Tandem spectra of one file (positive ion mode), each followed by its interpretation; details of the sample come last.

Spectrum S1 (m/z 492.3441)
55.055; 29% [C4H7+] | 57.071; 20% [C4H9+] | 67.055; 19% [C5H7+] | 69.070; 21% [C5H9+] | 70.066; 10% [C4H8N+] | 71.086; 11% [C5H11+] | 72.081; 26% [C4H10N+] | 81.070; 23% [C6H9+] | 83.086; 22% [C6H11+] | 84.081; 24% [C5H10N+] | 85.029; 10% [C4H5O2+] | 86.097; 19% [C5H12N+] | 95.086; 22% [C7H11+] | 98.984; 19% [H4O4P+] | 100.112; 42% [C6H14N+] | 104.107; 28% [C5H14NO+] | 109.101; 10% [C8H13+] | 126.022; 12% | 155.010; 13% [C3H8O5P+] | 156.081; 100% [C11H10N+] | 184.073; 22% [C5H15NO4P+] | 320.330; 69% [C22H42N+ loss of C3H9O6P] | 321.333; 18% | 338.341; 56% | 339.342; 10% | 474.333; 33% [C25H49NO5P+ loss of H2O] | 475.336; 10% | 492.344; 82% [C25H51NO6P+ precursor]
-> Best ion formula, uncertain: C25H51NO6P+. It comes off at 187 s.

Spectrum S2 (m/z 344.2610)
55.055; 26% [C4H7+] | 57.034; 7% [C3H5O+] | 57.071; 40% [C4H9+] | 58.074; 6% | 58.996; 13% [C2H3S+] | 67.055; 20% [C5H7+] | 69.070; 26% [C5H9+] | 71.086; 20% [C5H11+] | 76.022; 10% [C2H6NS+] | 79.055; 6% [C6H7+] | 81.070; 23% [C6H9+] | 83.086; 19% [C6H11+] | 85.102; 11% [C6H13+] | 87.027; 15% [C4H7S+] | 95.086; 23% [C7H11+] | 97.101; 13% [C7H13+] | 101.042; 6% [C5H9S+] | 109.101; 9% [C8H13+] | 184.073; 13% | 240.268; 18% [C16H34N+ loss of C3H4O2S] | 264.267; 7% | 298.255; 10% [C18H36NS+ loss of CH2O2] | 324.361; 41% | 325.365; 15% | 327.234; 9% | 342.308; 61% | 342.370; 17% | 344.261; 100% [C19H38NO2S+ precursor]
-> C19H38NO2S+; most likely C19H37NO2S as [M+H]+. No structure assigned. This scan alone may not settle the call. It comes off at 189 s.
Chance of each structure for C19H37NO2S [M+H]+: CCCCCCCCCCCCCCCC1NC(C(=O)O)CS1 (in silico) (15%); other (85%)

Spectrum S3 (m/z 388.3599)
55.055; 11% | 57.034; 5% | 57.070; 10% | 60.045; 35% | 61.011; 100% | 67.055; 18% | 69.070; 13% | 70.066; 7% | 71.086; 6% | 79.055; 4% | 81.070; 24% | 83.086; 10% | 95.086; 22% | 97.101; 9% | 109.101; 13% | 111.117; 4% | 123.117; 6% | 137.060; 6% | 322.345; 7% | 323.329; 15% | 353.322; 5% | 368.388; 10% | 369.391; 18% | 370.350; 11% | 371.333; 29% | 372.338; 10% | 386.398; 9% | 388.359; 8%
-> Neutral losses: H2O to 370.350. Low-mass fragments fit 123.117 C9H15+, 109.101 C8H13+, 97.101 C7H13+, 95.086 C7H11+, 83.086 C6H11+, 81.070 C6H9+, 71.086 C5H11+, 70.066 C4H8N+, 69.070 C5H9+, 67.055 C5H7+, 60.045 C2H6NO+, 57.070 C4H9+, 55.055 C4H7+. Tentative formulas, best first: C23H50NOS+, score 0.15. It comes off at 189 s.

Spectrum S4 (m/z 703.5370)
60.081; 5% [C3H10N+] | 71.074; 3% | 86.097; 25% [C5H12N+] | 98.984; 3% | 104.107; 2% | 125.000; 19% [C2H6O4P+] | 184.073; 100% [C5H15NO4P+] | 185.077; 4%
-> A weak lead: SM 33:2;O3, C38H75N2O7P, [M+H]+. It comes off at 191 s.

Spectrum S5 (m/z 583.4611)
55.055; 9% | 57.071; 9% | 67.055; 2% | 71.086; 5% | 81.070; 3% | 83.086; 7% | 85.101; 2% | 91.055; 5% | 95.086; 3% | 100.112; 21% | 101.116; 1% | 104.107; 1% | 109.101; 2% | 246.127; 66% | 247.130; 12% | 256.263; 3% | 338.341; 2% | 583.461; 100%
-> Low-mass fragments fit 100.112 C6H14N+, 91.055 C7H7+, 83.086 C6H11+, 71.086 C5H11+, 57.071 C4H9+, 55.055 C4H7+. It comes off at 189 s.

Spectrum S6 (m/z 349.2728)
55.055; 6% [C4H7+] | 57.071; 5% [C4H9+] | 62.061; 6% | 67.055; 11% [C5H7+] | 69.070; 10% [C5H9+] | 71.086; 5% [C5H11+] | 79.055; 8% [C6H7+] | 81.070; 14% [C6H9+] | 83.086; 4% [C6H11+] | 91.055; 6% [C7H7+] | 93.070; 8% [C7H9+] | 95.086; 11% [C7H11+] | 105.070; 5% [C8H9+] | 107.086; 6% [C8H11+] | 109.065; 14% [C7H9O+] | 109.101; 5% [C8H13+] | 119.086; 5% [C9H11+] | 121.101; 6% [C9H13+] | 123.080; 44% [C8H11O+] | 124.084; 4% | 133.101; 4% [C10H13+] | 135.080; 5% [C9H11O+] | 179.143; 46% [C12H19O+ loss of C10H18O2] | 180.147; 6% | 235.206; 4% [C16H27O+ loss of C6H10O2] | 293.210; 13% [C18H29O3+ loss of C4H8] | 333.278; 4% | 349.273; 100% [C22H37O3+ precursor]
-> Tentatively 12,15-Epoxy-13,14-dimethyleicosa-10,12,14-trienoic acid, CCCCCc1oc(C=CCCCCCCCCC(=O)O)c(C)c1C or a related isomer (C22H36O3, [M+H]+). It comes off at 187 s.
Chance of each structure for C22H36O3 [M+H]+: 12,15-Epoxy-13,14-dimethyleicosa-10,12,14-trienoic acid, CCCCCc1oc(C=CCCCCCCCCC(=O)O)c(C)c1C (53%); other (47%)

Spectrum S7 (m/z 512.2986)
57.071; 8% [C4H9+] | 60.081; 12% [C3H10N+] | 71.073; 5% | 71.086; 5% [C5H11+] | 72.081; 2% | 81.070; 2% | 85.102; 3% | 86.097; 31% [C5H12N+] | 88.040; 8% [C3H6NO2+] | 89.060; 2% | 95.086; 2% | 98.984; 6% [H4O4P+] | 104.107; 100% [C5H14NO+] | 105.110; 8% | 106.050; 3% | 125.000; 17% [C2H6O4P+] | 155.010; 3% | 184.073; 31% [C5H15NO4P+] | 185.077; 2% | 327.289; 8% [C20H39O3+ loss of C3H8NO6P] | 369.336; 5% | 370.339; 2% | 510.396; 16%
-> A weak lead: LPS 17:0, C23H46NO9P, [M+H]+. It comes off at 187 s.

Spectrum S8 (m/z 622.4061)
60.081; 5% [C3H10N+] | 67.055; 2% | 71.073; 3% | 81.070; 2% | 85.029; 2% | 86.097; 32% [C5H12N+] | 91.055; 2% | 98.984; 6% [H4O4P+] | 104.107; 3% | 125.000; 21% [C2H6O4P+] | 184.073; 100% [C5H15NO4P+] | 185.077; 5% | 361.273; 4% | 622.405; 6% [C31H61NO9P+ precursor]
-> Probably PC 23:1;O, C31H60NO9P, as [M+H]+. It comes off at 187 s.

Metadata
Source: Mus musculus
MS platform: Q Exactive Plus
Strain: C3H/HeJ
Treatment: infected, vehicle (water)
Health: acute Chagas disease
Method: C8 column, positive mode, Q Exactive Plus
Time: 17 days after infection
Material: oesophagus
Data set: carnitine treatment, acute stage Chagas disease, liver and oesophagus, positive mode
